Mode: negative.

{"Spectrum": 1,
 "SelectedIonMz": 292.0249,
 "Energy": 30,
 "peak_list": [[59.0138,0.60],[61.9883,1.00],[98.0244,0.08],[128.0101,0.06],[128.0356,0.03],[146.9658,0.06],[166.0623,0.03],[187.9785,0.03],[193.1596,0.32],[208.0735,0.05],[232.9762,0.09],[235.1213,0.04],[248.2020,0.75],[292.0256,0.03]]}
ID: No annotation. The spectrum may be mixed. Retention time: 24.4 min.

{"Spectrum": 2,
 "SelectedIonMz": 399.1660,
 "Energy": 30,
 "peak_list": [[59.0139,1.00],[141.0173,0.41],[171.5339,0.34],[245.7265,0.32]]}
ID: Tentative composition C19H27O9-. This ion alone may not settle the call. Much of the strong signal is not assigned to this ion. The spectrum may be mixed. Retention time: 27.9 min.

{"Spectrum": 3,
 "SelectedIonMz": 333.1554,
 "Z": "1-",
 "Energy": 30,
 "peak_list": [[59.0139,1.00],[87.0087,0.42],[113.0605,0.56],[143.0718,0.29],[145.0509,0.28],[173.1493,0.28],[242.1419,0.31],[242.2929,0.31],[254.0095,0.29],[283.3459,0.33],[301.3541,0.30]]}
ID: Tentative composition C15H25O8-. This scan alone may not settle the call. Retention time: 27.0 min.
Annotated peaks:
- 59.0139: C2H3O2-
- 87.0087: C3H3O3-
- 113.0605: C6H9O2-
- 143.0718: C7H11O3-
- 145.0509: C6H9O4-

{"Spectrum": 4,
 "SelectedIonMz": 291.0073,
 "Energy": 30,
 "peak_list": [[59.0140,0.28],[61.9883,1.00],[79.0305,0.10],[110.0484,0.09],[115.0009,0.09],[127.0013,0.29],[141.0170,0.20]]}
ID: Candidate ion formulas, none certain: C12H7N2O5S- (63% of fragment height). The spectrum may be mixed. Retention time: 26.3 min.

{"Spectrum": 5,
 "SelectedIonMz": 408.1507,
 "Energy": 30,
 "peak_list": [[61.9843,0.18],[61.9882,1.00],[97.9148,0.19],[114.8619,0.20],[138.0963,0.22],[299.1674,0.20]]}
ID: Candidate ion formulas, none certain: C16H26NO11- (31% of fragment height). Retention time: 27.3 min.

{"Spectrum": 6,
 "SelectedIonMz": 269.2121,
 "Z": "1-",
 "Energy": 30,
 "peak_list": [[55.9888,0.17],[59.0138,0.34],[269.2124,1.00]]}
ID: Tentative composition C16H29O3-. This scan alone may not settle the call. The spectrum may be mixed. Retention time: 25.1 min.
Annotated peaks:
- 59.0138: C2H3O2-
- 269.2124: C16H29O3- (precursor)

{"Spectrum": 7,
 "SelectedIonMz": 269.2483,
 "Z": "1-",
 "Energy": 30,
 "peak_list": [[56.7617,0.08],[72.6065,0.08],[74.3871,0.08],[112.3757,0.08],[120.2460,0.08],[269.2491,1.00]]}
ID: Ion formula C17H33O2-; adduct and structure open. This scan alone may not settle the call. Retention time: 25.1 min.

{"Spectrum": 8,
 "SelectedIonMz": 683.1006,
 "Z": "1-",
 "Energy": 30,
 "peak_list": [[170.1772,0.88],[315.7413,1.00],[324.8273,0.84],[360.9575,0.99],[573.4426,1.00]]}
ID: Reads as inorganic or metal-containing ion. Retention time: 25.7 min.

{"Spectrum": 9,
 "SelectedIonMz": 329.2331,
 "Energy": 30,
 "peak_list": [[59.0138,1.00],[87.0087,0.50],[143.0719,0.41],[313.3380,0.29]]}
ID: Tentative composition C18H33O5-. The spectrum may be mixed. Retention time: 28.4 min.
Annotated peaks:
- 59.0138: C2H3O2-
- 87.0087: C3H3O3-
- 143.0719: C7H11O3-

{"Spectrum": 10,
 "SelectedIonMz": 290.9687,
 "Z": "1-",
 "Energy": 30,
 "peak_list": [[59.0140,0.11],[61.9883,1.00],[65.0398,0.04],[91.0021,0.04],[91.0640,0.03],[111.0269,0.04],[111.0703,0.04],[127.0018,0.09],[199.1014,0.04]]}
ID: Candidate ion formulas, none certain: C8H5Cl2N4O4- (54% of fragment height). Retention time: 23.8 min.

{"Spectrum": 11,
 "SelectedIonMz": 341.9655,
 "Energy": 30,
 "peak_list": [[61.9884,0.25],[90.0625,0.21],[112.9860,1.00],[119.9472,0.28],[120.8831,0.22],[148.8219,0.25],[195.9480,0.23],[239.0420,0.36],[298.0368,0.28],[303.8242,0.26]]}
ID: Reads as inorganic or metal-containing ion. The spectrum may be mixed. Retention time: 25.4 min.

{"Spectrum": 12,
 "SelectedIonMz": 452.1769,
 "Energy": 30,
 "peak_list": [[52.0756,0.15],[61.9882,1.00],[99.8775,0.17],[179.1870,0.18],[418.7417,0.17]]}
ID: Candidate ion formulas, none certain: C18H30NO12- (38% of fragment height). Retention time: 27.9 min.

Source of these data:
Instrument: Thermo Orbitrap ID-X Tribrid
Sample: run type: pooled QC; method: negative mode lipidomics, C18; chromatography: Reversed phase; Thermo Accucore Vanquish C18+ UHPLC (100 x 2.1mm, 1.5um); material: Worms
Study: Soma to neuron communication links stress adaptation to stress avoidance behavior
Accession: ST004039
